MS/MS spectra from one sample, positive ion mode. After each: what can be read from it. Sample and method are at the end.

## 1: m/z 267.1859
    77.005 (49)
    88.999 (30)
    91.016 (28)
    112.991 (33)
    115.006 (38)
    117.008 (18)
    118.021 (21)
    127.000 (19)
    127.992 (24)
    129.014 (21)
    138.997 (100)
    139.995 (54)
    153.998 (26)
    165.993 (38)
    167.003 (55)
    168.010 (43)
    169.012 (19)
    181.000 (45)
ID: Ion formula probably C18H23N2+. A better scan would help confirm this. Some main peaks are unassigned, so the spectrum may be mixed. tR 1.7 min.

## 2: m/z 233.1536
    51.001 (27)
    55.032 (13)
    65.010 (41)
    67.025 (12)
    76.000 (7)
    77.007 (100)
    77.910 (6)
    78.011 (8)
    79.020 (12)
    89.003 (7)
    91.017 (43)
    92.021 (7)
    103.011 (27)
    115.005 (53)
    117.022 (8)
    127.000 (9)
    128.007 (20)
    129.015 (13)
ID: Composition C15H21O2+; not identified further. A better scan would help confirm this. Some main peaks are unassigned, so the spectrum may be mixed. tR 1.8 min.

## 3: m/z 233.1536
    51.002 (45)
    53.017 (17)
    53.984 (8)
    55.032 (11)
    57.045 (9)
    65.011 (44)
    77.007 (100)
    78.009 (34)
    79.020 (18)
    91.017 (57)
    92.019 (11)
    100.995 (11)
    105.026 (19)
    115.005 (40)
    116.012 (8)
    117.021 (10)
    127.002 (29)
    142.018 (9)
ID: Composition C15H21O2+; not identified further. A better scan would help confirm this. Some main peaks are unassigned, so the spectrum may be mixed. tR 1.8 min.

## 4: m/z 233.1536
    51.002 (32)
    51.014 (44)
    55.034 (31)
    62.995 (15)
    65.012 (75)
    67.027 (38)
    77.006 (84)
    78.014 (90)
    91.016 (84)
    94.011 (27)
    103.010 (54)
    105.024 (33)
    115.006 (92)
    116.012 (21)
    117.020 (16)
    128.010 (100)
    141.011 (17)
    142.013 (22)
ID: Composition C15H21O2+; not identified further. A better scan would help confirm this. Some main peaks are unassigned, so the spectrum may be mixed. tR 1.8 min.

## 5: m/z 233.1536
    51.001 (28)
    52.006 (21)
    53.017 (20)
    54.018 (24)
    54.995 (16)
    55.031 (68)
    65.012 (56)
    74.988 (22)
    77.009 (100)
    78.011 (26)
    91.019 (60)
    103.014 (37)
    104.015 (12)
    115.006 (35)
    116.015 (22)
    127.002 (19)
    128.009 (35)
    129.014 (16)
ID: Composition C15H21O2+; not identified further. A better scan would help confirm this. Some main peaks are unassigned, so the spectrum may be mixed. tR 1.8 min.

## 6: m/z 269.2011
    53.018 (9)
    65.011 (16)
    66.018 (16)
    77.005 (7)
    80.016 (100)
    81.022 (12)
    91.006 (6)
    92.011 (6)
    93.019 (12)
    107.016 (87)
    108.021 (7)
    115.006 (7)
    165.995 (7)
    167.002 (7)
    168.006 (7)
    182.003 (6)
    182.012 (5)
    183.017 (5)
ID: Composition C18H25N2+; not identified further. A better scan would help confirm this. Some main peaks are unassigned, so the spectrum may be mixed. tR 1.8 min.

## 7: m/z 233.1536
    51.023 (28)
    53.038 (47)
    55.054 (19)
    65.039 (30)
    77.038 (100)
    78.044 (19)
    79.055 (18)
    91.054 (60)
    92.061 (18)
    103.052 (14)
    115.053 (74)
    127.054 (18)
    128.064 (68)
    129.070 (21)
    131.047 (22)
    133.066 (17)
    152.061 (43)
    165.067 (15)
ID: C15H21O2+; most likely C15H20O2 as [M+H]+. No structure assigned. A better scan would help confirm this. (p = 0.89). tR 1.8 min.
Fragment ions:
- 133.066: C9H9O+
- 131.047: C9H7O+
- 127.054: C10H7+
- 115.053: C9H7+
- 91.054: C7H7+
- 79.055: C6H7+
- 77.038: C6H5+
- 65.039: C5H5+
- 55.054: C4H7+
- 53.038: C4H5+
- 51.023: C4H3+

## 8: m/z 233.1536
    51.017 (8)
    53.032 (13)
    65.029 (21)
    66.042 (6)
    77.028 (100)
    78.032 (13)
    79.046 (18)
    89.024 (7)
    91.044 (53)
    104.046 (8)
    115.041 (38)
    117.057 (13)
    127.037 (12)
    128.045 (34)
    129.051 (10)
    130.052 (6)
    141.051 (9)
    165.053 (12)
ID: Ion formula probably C15H21O2+. A better scan would help confirm this. Some main peaks are unassigned, so the spectrum may be mixed. tR 1.8 min.

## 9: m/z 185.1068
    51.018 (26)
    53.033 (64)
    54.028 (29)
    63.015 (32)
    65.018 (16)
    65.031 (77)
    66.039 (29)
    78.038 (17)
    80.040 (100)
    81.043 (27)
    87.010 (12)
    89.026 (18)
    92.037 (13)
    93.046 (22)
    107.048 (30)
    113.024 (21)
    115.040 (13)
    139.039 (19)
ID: Ion formula probably C12H13N2+. A better scan would help confirm this. Some main peaks are unassigned, so the spectrum may be mixed. tR 1.8 min.

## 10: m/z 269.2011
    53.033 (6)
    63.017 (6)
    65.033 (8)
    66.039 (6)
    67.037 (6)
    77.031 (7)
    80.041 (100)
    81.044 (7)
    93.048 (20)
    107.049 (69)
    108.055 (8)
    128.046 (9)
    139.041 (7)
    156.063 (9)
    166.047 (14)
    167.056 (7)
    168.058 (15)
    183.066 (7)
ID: Composition C18H25N2+; not identified further. A better scan would help confirm this. Some main peaks are unassigned, so the spectrum may be mixed. tR 1.8 min.

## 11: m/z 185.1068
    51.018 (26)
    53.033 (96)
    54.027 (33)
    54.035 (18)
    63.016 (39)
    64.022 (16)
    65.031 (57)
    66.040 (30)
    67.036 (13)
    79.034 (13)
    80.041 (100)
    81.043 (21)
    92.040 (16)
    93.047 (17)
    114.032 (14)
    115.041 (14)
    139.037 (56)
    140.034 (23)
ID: Ion formula probably C12H13N2+. A better scan would help confirm this. Some main peaks are unassigned, so the spectrum may be mixed. tR 1.8 min.

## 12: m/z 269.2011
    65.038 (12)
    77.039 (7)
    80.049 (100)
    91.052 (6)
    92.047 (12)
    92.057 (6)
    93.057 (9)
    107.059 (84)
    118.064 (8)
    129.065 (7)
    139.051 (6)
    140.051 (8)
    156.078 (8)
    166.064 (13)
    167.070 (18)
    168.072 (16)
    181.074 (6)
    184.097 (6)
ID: [M+H]+ of C18H24N2, probably 6PPD, CC(C)CC(C)Nc1ccc(Nc2ccccc2)cc1. Class: Organonitrogen compounds. (p = 0.88). tR 1.8 min.
Chance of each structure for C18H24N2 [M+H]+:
- 0.88 6PPD, CC(C)CC(C)Nc1ccc(Nc2ccccc2)cc1
- 0.04 4-N-hexan-2-yl-1-N-phenylbenzene-1,4-diamine, CCCCC(C)Nc1ccc(Nc2ccccc2)cc1
- 0.08 none of these
Fragment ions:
- 118.064: C8H8N+
- 107.059: C6H7N2+
- 80.049: C5H6N+
- 77.039: C6H5+ phenyl
- 65.038: C5H5+

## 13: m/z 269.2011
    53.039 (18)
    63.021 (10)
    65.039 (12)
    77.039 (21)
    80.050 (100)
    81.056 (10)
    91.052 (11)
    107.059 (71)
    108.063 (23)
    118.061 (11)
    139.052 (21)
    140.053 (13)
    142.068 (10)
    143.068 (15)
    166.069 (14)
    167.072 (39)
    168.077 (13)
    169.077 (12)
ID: [M+H]+ of C18H24N2, probably 6PPD, CC(C)CC(C)Nc1ccc(Nc2ccccc2)cc1. Class: Organonitrogen compounds. (p = 0.86). tR 1.8 min.
Chance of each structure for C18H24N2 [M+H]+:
- 0.86 6PPD, CC(C)CC(C)Nc1ccc(Nc2ccccc2)cc1
- 0.04 4-N-hexan-2-yl-1-N-phenylbenzene-1,4-diamine, CCCCC(C)Nc1ccc(Nc2ccccc2)cc1
- 0.10 none of these
Fragment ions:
- 139.052: C11H7+
- 107.059: C6H7N2+
- 80.050: C5H6N+
- 77.039: C6H5+ phenyl
- 65.039: C5H5+
- 53.039: C4H5+

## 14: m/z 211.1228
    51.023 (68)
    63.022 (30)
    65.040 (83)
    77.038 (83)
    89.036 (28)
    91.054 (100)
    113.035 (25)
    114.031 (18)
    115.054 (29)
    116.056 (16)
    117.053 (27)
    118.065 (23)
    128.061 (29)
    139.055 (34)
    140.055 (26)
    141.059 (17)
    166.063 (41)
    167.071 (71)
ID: C14H15N2+; most likely C14H14N2 as [M+H]+. No structure assigned. (p = 0.88). tR 1.8 min.
Chance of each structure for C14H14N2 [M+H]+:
- 0.07 N,N-diphenylaziridin-1-amine, c1ccc(N(c2ccccc2)N2CC2)cc1
- 0.05 2-ethenyl-1,1-diphenylhydrazine, C=CNN(c1ccccc1)c1ccccc1
- 0.88 none of these
Fragment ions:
- 139.055: C11H7+ (C3H8N2 lost)
- 118.065: C8H8N+ (C6H7N lost)
- 115.054: C9H7+ (C5H8N2 lost)
- 91.054: C7H7+
- 77.038: C6H5+
- 65.040: C5H5+
- 63.022: C5H3+
- 51.023: C4H3+

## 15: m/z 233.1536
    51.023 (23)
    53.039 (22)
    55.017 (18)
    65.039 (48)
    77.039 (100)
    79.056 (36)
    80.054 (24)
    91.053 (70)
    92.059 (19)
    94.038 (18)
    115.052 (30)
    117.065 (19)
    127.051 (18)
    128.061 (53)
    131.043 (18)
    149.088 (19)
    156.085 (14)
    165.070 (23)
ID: C15H21O2+; most likely C15H20O2 as [M+H]+. No structure assigned. (p = 0.77). tR 1.8 min.
Fragment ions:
- 115.052: C9H7+
- 91.053: C7H7+
- 77.039: C6H5+
- 65.039: C5H5+
- 55.017: C3H3O+
- 53.039: C4H5+
- 51.023: C4H3+

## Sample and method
Organism: Antarctic bacteria
Mass spectrometer: Agilent QTOF
Medium: ISP4
Dataset: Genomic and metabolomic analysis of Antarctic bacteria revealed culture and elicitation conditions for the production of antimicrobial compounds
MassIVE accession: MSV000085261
